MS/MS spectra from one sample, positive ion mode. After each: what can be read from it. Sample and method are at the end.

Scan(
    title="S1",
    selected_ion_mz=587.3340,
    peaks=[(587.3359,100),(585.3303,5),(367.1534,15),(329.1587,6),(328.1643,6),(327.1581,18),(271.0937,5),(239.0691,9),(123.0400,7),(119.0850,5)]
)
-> Fragments with one fitting formula: 119.0850 C9H11+. No confident formula. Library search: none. Observed at 689 s.

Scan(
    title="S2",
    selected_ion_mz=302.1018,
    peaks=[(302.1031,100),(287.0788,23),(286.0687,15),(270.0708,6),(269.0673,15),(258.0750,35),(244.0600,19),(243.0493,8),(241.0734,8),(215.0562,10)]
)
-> No confident formula. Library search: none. Observed at 640 s.

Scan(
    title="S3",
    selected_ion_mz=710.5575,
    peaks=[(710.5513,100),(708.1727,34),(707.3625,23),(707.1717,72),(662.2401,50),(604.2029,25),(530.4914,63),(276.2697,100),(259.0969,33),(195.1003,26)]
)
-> The ion is C41H76NO8+. A better scan would help confirm this. Observed at 710 s.

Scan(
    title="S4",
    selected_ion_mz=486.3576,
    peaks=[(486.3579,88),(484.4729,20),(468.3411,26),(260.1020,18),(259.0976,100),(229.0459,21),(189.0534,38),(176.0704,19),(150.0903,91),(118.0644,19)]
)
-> Best ion formula, uncertain: C30H48NO4+. A better scan would help confirm this. Observed at 648 s.

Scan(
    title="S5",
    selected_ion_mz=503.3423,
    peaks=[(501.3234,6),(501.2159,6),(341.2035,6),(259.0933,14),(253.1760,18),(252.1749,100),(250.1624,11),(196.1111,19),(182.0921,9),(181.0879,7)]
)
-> Best ion formula, uncertain: C36H43N2+. A better scan would help confirm this. Observed at 707 s.

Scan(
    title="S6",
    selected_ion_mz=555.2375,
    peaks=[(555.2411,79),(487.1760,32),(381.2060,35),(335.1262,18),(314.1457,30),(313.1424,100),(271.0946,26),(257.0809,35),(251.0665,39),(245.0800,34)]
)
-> No confident formula. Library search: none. Observed at 660 s.

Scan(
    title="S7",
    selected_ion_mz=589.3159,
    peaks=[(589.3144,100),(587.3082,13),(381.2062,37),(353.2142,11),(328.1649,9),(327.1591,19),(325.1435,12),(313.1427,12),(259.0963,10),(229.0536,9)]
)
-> No confident formula. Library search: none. Observed at 620 s.

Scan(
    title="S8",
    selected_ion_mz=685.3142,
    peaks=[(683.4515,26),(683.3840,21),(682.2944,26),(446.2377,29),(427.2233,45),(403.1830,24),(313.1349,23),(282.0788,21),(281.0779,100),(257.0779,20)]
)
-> No confident formula. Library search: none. Observed at 625 s.

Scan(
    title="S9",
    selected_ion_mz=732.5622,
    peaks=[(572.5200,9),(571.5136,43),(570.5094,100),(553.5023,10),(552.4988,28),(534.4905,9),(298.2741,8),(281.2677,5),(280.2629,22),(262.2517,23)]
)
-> Best ion formula, uncertain: C40H78NO10+. A better scan would help confirm this. Observed at 661 s.

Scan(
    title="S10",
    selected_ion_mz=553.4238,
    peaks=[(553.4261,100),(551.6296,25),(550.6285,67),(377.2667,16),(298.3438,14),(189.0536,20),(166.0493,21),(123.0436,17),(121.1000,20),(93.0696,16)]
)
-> Fragments with one fitting formula: 123.0436 C7H7O2+, 121.1000 C9H13+, 93.0696 C7H9+. No confident formula. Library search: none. Observed at 697 s.

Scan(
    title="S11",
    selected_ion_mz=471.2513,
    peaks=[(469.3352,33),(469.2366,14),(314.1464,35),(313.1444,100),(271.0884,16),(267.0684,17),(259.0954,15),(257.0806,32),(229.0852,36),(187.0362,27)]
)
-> No confident formula. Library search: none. Observed at 613 s.

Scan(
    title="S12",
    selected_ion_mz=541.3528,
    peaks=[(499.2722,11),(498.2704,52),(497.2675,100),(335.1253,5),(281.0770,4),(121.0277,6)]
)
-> Best ion formula, uncertain: C33H49O6+. A better scan would help confirm this. Some main peaks are unassigned, so the spectrum may be mixed. Observed at 675 s.

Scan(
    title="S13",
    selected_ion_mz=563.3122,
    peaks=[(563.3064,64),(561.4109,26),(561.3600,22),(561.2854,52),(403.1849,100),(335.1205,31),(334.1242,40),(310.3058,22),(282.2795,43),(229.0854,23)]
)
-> No confident formula. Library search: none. Observed at 719 s.

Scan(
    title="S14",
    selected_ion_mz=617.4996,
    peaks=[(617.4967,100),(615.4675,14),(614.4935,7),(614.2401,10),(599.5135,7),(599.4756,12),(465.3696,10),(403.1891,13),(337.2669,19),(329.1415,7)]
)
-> No confident formula. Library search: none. Observed at 720 s.

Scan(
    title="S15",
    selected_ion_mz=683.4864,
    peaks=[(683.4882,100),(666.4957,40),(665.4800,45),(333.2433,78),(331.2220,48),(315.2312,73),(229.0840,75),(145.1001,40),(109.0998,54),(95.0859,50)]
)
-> Best ion formula, uncertain: C42H67O7+. Observed at 714 s.

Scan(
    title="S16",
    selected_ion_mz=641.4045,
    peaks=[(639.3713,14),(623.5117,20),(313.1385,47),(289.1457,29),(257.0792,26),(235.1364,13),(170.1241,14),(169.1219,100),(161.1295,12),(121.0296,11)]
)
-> Fragments with one fitting formula: 169.1219 C10H17O2+. No confident formula. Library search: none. Observed at 684 s.

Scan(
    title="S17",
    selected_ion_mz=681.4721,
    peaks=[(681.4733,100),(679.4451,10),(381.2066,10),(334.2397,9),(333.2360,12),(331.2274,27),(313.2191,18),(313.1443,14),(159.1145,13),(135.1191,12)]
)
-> No confident formula. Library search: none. Observed at 632 s.

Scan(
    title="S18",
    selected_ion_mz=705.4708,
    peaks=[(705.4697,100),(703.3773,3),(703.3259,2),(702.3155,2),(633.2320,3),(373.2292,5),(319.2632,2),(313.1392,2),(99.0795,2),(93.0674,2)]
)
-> Fragments with one fitting formula: 99.0795 C6H11O+. No confident formula. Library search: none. Observed at 715 s.

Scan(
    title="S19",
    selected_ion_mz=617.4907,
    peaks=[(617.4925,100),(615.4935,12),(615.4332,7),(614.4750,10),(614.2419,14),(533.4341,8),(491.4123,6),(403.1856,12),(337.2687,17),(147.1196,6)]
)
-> No confident formula. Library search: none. Observed at 719 s.

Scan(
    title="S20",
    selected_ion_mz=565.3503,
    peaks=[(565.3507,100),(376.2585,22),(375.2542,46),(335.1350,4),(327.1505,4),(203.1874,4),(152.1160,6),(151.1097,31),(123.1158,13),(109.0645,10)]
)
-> Fragments with one fitting formula: 123.1158 C9H15+, 109.0645 C7H9O+. No confident formula. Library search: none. Observed at 723 s.

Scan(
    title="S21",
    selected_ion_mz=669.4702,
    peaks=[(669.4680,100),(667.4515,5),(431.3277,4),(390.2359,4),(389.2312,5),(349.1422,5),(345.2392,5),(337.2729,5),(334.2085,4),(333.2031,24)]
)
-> No confident formula. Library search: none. Observed at 690 s.

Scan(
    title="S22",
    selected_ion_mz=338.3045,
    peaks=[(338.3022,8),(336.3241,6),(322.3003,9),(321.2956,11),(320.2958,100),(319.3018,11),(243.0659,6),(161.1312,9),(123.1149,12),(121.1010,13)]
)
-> Best ion formula, uncertain: C21H40NO2+. Observed at 633 s.

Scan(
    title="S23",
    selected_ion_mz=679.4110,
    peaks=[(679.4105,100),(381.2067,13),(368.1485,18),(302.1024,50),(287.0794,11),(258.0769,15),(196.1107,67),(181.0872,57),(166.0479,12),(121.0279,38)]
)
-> No confident formula. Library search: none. Observed at 654 s.

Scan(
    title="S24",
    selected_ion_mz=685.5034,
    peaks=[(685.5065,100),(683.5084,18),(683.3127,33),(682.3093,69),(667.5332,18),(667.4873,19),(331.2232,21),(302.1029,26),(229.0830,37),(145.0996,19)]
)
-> No confident formula. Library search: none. Observed at 683 s.

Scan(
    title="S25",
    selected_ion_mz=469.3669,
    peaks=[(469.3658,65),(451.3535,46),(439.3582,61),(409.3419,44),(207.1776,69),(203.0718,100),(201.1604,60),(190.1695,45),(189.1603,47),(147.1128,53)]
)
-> The ion is C31H49O3+. Observed at 593 s.

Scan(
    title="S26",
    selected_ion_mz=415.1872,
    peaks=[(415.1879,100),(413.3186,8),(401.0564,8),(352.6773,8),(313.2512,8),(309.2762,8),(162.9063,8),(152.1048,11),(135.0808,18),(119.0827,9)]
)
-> The ion is C25H28NaO4+. Another ion of the same compound would help confirm this. Observed at 612 s.

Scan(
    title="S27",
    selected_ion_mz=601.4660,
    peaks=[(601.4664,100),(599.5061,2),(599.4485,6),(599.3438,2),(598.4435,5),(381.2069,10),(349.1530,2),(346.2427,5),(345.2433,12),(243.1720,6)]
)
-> No confident formula. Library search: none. Observed at 685 s.

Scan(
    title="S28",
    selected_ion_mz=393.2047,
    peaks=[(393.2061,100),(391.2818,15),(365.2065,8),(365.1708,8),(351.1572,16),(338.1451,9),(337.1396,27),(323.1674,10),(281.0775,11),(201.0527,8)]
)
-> C25H29O4+; most likely C25H28O4 as [M+H]+. No structure assigned. Observed at 612 s.

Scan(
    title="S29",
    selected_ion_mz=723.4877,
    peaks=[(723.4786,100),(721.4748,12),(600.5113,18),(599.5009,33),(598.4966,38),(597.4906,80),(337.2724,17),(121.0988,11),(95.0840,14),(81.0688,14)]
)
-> No confident formula. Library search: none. Observed at 697 s.

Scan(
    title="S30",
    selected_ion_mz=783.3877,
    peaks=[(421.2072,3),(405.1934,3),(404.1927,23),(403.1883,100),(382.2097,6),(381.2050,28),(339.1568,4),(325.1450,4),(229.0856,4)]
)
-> Best ion formula, uncertain: C48H56NaO8+. Observed at 585 s.
Annotated peaks: m/z 403.1883 C26H27O4+ | m/z 381.2050 C24H29O4+ | m/z 229.0856 C14H13O3+

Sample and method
Organism: Citrus sinensis
Instrument: maXis 4G
Study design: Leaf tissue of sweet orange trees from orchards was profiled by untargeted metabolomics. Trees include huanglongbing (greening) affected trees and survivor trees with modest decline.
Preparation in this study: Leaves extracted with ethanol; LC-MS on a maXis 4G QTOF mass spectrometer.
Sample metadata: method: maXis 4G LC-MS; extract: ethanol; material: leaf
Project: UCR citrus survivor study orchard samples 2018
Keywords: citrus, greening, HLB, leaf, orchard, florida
